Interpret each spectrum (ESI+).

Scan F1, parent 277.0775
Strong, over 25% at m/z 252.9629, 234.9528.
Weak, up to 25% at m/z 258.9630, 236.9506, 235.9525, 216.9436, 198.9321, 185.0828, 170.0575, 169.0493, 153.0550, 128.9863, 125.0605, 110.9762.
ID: Composition C12H13N4O2S+; not identified further. This scan alone may not settle the call. Much of the strong signal is not assigned to this ion. Eluted at 143 s.

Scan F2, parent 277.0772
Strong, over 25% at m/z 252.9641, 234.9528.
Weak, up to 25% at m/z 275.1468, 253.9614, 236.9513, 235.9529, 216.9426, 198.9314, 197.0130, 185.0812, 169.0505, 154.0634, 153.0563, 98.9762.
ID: Composition C12H13N4O2S+; not identified further. This scan alone may not settle the call. Much of the strong signal is not assigned to this ion. Eluted at 144 s.

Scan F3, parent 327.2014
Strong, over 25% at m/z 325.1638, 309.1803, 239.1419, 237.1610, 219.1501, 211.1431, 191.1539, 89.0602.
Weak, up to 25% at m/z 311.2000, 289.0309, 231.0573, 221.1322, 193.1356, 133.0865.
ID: Best ion formula, uncertain: C14H31O8+. Much of the strong signal is not assigned to this ion. Eluted at 152 s.

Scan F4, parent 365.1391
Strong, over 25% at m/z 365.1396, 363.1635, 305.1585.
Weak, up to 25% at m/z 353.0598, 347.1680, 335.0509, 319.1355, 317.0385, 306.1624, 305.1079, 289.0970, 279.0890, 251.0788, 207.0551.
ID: Composition C20H22NaO5+; not identified further. Another ion of the same compound would help confirm this. Much of the strong signal is not assigned to this ion. Eluted at 154 s.

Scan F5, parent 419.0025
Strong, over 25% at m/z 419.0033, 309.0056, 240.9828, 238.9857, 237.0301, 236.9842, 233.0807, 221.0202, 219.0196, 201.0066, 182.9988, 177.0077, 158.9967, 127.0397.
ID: Likely Sucralose, OCC1OC(OC2(CCl)OC(CCl)C(O)C2O)C(O)C(O)C1Cl or a close isomer (C12H19Cl3O8, [M+Na]+). Likely class: Organooxygen compounds. Confidence 0.80. Eluted at 158 s.
Candidates for C12H19Cl3O8 [M+Na]+, with the chance of each: Sucralose, OCC1OC(OC2(CCl)OC(CCl)C(O)C2O)C(O)C(O)C1Cl 30%; OC1C(CCl)OC(OC2(CCl)OC(CCl)C(O)C2O)C(O)C1O 18%; OCC1OC(CCl)(OC2OC(CCl)C(Cl)C(O)C2O)C(O)C1O 12%; OCC1(OC2OC(CCl)C(Cl)C(O)C2O)OC(CCl)C(O)C1O 11%; CC1(OC2OC(CO)C(Cl)C(O)C2O)OC(C(Cl)Cl)C(O)C1O 8%; not listed 21%
Assigned peaks: m/z 419.0033 C12H19Cl3NaO8+ precursor; m/z 309.0056 C9H16Cl3O5+; m/z 240.9828 C11H7Cl2O2+; m/z 127.0397 C6H7O3+

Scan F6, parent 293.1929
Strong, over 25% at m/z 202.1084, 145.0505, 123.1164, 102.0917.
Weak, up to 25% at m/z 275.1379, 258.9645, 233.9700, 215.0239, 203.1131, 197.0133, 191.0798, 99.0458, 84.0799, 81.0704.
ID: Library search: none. No formula scored well. Small ions: 84.0799 C5H10N+. Eluted at 160 s.

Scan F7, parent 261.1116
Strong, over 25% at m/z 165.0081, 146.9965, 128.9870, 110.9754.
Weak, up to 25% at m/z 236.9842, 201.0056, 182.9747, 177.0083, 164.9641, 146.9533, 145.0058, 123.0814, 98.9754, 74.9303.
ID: Likely calcium adduct ion: CaC7H22N2O4Na+. Confidence 0.60. Eluted at 160 s.

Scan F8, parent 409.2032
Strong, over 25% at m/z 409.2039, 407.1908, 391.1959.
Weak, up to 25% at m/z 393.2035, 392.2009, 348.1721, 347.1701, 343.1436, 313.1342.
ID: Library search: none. Ranked ion formulas (unconfirmed): C26H25N4O+ (83% of fragment height). Losses from the precursor: H2O to 391.1959. Eluted at 162 s.

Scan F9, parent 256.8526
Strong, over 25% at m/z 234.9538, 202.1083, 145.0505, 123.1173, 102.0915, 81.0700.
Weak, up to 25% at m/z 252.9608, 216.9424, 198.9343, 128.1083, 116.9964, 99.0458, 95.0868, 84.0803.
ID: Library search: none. No formula scored well. Eluted at 165 s.

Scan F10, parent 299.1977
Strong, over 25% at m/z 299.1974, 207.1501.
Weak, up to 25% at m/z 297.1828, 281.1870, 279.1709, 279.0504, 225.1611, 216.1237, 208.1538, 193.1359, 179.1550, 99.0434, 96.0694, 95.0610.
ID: Best ion formula, uncertain: C15H27N2O4+. Confidence 0.77. Eluted at 165 s.
Assigned peaks: m/z 299.1974 C15H27N2O4+ precursor; m/z 281.1870 C15H25N2O3+; m/z 225.1611 C12H21N2O2+; m/z 207.1501 C12H19N2O+; m/z 179.1550 C11H19N2+

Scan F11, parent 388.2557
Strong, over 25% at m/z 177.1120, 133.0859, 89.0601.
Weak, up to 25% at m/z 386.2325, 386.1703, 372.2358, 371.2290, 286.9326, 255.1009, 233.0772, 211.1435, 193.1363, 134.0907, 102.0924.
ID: Likely Octaethylene glycol, OCCOCCOCCOCCOCCOCCOCCOCCO (C16H34O9, [M+NH4]+). Confidence 0.85. Eluted at 167 s.
Candidates for C16H34O9 [M+NH4]+, with the chance of each: Octaethylene glycol, OCCOCCOCCOCCOCCOCCOCCOCCO 85%; not listed 15%
Assigned peaks: m/z 371.2290 C16H35O9+; m/z 177.1120 C8H17O4+ (piece *CCOCCOCCOCCO); m/z 133.0859 C6H13O3+ (piece *CCOCCOCCO); m/z 89.0601 C4H9O2+ (piece *CCOCCO)

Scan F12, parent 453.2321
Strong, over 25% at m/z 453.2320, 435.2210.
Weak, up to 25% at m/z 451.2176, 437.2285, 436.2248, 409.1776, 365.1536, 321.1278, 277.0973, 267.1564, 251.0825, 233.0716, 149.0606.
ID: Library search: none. Ranked ion formulas (unconfirmed): C27H34ClN2O2+ (94% of fragment height). Losses from the precursor: H2O to 435.2210. Eluted at 170 s.

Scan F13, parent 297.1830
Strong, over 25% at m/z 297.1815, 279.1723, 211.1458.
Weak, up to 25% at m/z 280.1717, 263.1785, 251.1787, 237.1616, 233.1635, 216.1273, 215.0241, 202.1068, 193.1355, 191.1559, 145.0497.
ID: Likely CC1CCC2C(C)C(=O)N(N)C3OC4(C)CCC1C23OO4 (C15H24N2O4, [M+H]+). Confidence 0.71. Eluted at 171 s.
Candidates for C15H24N2O4 [M+H]+, with the chance of each: CC1CCC2C(C)C(=O)N(N)C3OC4(C)CCC1C23OO4 71%; not listed 29%
Assigned peaks: m/z 297.1815 C15H25N2O4+ precursor; m/z 279.1723 C15H23N2O3+; m/z 251.1787 C14H23N2O2+; m/z 237.1616 C13H21N2O2+; m/z 233.1635 C14H21N2O+; m/z 211.1458 C11H19N2O2+; m/z 202.1068 C9H16NO4+; m/z 193.1355 C11H17N2O+; m/z 191.1559 C12H19N2+; m/z 145.0497 C6H9O4+

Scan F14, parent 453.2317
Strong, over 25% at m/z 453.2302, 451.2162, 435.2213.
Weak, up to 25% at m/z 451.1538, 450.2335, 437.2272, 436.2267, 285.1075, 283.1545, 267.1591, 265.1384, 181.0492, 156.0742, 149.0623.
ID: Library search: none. Ranked ion formulas (unconfirmed): C25H33N4O2S+ (84% of fragment height). Losses from the precursor: H2O to 435.2213. Eluted at 174 s.

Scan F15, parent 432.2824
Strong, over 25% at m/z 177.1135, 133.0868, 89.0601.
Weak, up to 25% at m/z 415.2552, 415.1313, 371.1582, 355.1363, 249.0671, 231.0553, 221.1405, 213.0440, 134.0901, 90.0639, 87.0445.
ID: Likely Nonaethylene glycol, OCCOCCOCCOCCOCCOCCOCCOCCOCCO (C18H38O10, [M+NH4]+). Likely class: Organooxygen compounds. Confidence 0.84. Eluted at 178 s.
Candidates for C18H38O10 [M+NH4]+, with the chance of each: Nonaethylene glycol, OCCOCCOCCOCCOCCOCCOCCOCCOCCO 84%; not listed 16%
Assigned peaks: m/z 415.2552 C18H39O10+; m/z 221.1405 C10H21O5+ (piece *CCOCCOCCOCCOCCO); m/z 177.1135 C8H17O4+ (piece *CCOCCOCCOCCO); m/z 133.0868 C6H13O3+ (piece *CCOCCOCCO); m/z 89.0601 C4H9O2+ (piece *CCOCCO); m/z 87.0445 C4H7O2+

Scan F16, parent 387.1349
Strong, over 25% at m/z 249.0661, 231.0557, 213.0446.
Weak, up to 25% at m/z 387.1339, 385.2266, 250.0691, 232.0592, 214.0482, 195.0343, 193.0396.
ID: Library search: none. Ranked ion formulas (unconfirmed): C20H20FN2O5+ (97% of fragment height). Eluted at 178 s.

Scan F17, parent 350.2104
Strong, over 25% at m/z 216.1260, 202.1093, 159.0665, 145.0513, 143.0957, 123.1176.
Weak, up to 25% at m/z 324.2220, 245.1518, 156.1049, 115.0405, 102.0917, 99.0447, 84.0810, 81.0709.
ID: Best ion formula, uncertain: C18H28N3O4+. The call may need more than this one scan. Confidence 0.68. Eluted at 189 s.
Assigned peaks: m/z 202.1093 C9H16NO4+; m/z 159.0665 C7H11O4+; m/z 145.0513 C6H9O4+; m/z 123.1176 C9H15+; m/z 115.0405 C5H7O3+; m/z 102.0917 C5H12NO+; m/z 99.0447 C5H7O2+; m/z 84.0810 C5H10N+; m/z 81.0709 C6H9+

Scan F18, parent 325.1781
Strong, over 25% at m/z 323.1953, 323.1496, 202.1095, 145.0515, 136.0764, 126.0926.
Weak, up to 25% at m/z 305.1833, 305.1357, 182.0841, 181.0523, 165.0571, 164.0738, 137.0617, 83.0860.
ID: Best ion formula, uncertain: C16H25N2O5+. The call may need more than this one scan. Confidence 0.60. Eluted at 195 s.
Assigned peaks: m/z 202.1095 C9H16NO4+; m/z 145.0515 C6H9O4+; m/z 137.0617 C8H9O2+; m/z 136.0764 C8H10NO+; m/z 126.0926 C7H12NO+; m/z 83.0860 C6H11+

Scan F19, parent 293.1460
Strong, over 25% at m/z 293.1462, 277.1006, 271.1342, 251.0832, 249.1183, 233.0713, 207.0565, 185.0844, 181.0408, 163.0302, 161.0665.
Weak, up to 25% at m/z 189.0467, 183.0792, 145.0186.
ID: Likely calcium adduct ion: CaC15H25O3+. Confidence 0.55. Eluted at 198 s.

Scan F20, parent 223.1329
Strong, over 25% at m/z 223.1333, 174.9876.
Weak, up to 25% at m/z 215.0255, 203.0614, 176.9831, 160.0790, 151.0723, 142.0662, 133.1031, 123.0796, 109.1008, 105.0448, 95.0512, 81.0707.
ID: Best ion formula, uncertain: C13H19O3+. This scan alone may not settle the call. Much of the strong signal is not assigned to this ion. Eluted at 203 s.

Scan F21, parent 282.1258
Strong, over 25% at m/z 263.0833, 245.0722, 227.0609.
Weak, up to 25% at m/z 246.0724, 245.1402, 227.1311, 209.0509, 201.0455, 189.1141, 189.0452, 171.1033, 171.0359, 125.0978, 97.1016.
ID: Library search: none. Ranked ion formulas (unconfirmed): C15H21ClNO2+ (53% of fragment height). Small ions: 97.1016 C7H13+. Eluted at 206 s.

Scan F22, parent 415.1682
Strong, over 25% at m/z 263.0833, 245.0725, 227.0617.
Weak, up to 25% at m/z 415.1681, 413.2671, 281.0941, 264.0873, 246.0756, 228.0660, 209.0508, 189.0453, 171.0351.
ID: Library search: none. Ranked ion formulas (unconfirmed): C22H27N2O4S+ (97% of fragment height). Eluted at 210 s.

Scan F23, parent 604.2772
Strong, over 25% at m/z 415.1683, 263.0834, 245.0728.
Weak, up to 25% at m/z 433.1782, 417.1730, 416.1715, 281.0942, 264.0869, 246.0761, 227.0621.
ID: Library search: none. Ranked ion formulas (unconfirmed): C31H42NO11+ (100% of fragment height). Eluted at 212 s.

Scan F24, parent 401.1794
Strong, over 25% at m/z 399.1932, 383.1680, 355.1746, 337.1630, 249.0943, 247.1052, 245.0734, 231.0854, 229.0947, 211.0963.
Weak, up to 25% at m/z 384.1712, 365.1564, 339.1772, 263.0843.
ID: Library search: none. No formula scored well. Losses from the precursor: H2O to 383.1680, 2 H2O to 365.1564, CH2O2 to 355.1746, CH2O2 + H2O to 337.1630. Eluted at 213 s.

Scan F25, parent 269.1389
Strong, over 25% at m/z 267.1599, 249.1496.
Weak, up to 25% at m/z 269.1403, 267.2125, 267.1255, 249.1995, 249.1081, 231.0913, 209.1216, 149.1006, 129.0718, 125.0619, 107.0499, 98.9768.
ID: Best ion formula, uncertain: C14H21O5+. This scan alone may not settle the call. Much of the strong signal is not assigned to this ion. Eluted at 216 s.

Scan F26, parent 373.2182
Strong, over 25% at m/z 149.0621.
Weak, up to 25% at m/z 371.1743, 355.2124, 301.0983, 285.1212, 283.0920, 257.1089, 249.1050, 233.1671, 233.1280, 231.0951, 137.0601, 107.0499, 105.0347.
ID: Best ion formula, uncertain: C19H33O7+. This scan alone may not settle the call. Much of the strong signal is not assigned to this ion. Eluted at 216 s.

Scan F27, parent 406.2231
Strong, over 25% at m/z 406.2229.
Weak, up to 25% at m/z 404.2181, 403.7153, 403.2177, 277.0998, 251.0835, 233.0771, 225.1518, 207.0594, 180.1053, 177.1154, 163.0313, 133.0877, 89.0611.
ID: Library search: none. No formula scored well. Small ions: 89.0611 C4H9O2+. Eluted at 219 s.

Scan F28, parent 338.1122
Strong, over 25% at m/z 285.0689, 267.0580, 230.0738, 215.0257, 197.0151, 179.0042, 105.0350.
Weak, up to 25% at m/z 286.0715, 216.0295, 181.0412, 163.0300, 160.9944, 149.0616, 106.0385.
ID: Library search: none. No formula scored well. Eluted at 220 s.

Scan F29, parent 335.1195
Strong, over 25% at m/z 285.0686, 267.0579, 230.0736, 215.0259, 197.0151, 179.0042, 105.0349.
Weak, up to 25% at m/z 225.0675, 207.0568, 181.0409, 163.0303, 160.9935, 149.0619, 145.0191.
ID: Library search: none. Ranked ion formulas (unconfirmed): C15H19N4O3S+ (97% of fragment height). Losses from the precursor: C5H8 to 267.0579. Eluted at 221 s.

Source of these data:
Source: Homo sapiens
Mass spectrometer: impact
Extract: methanol-water (1:1)
Clinical group: type 1 diabetes
Material: feces
Method: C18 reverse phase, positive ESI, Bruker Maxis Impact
Dataset: SEED Grants - - Fecal
Tags: GNPS, SEED Grants, Metabolomics, Fecal
Accession: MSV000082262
